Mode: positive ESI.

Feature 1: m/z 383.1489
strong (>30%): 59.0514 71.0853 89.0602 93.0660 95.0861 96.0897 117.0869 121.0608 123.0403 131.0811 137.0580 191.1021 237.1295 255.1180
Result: Ion formula probably C22H23O6+. A better scan would help confirm this. Some main peaks are unassigned, so the spectrum may be mixed. RT 3.7 min.

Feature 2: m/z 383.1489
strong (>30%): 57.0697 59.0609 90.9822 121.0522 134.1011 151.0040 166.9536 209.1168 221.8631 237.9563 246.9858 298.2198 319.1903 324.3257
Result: Ion formula probably C22H23O6+. A better scan would help confirm this. Some main peaks are unassigned, so the spectrum may be mixed. RT 3.8 min.

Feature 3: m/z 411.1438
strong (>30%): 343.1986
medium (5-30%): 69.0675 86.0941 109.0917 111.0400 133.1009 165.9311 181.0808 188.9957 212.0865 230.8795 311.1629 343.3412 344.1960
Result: Low-mass fragments fit 133.1009 C10H13+. RT 3.7 min.

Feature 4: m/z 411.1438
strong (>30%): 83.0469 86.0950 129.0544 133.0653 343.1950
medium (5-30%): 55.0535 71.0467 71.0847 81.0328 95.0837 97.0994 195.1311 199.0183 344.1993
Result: Low-mass fragments fit 71.0847 C5H11+, 55.0535 C4H7+. RT 3.8 min.

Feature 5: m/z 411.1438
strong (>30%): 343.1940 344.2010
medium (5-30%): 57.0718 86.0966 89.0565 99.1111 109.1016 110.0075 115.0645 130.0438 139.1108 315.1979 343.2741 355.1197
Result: Low-mass fragments fit 109.1016 C8H13+, 86.0966 C5H12N+. RT 3.6 min.

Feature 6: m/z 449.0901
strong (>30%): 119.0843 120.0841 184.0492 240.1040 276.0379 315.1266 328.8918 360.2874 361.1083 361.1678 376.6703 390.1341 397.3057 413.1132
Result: Mass differences fit HCl to 413.1132. RT 3.8 min.

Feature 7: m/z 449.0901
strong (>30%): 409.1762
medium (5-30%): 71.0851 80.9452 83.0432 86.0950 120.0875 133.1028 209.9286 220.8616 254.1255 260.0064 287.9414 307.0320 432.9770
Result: Low-mass fragments fit 71.0851 C5H11+. RT 3.7 min.

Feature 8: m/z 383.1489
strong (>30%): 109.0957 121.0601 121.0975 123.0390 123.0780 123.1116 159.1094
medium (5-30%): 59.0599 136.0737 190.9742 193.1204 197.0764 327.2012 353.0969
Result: Ion formula probably C22H23O6+. A better scan would help confirm this. Some main peaks are unassigned, so the spectrum may be mixed. RT 3.6 min.

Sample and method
Source: Homo sapiens
Instrument: 6520 Quadrupole Time-of-Flight LC/MS
Study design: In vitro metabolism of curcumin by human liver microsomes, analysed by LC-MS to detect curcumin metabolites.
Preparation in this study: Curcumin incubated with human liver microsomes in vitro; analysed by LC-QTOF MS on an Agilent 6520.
Sample metadata: treatment: curcumin; setting: in vitro incubation; material: human liver microsomes
Dataset: curcumin metabolite by human liver microsomes in vitro
Keywords: curcumin, metabolite
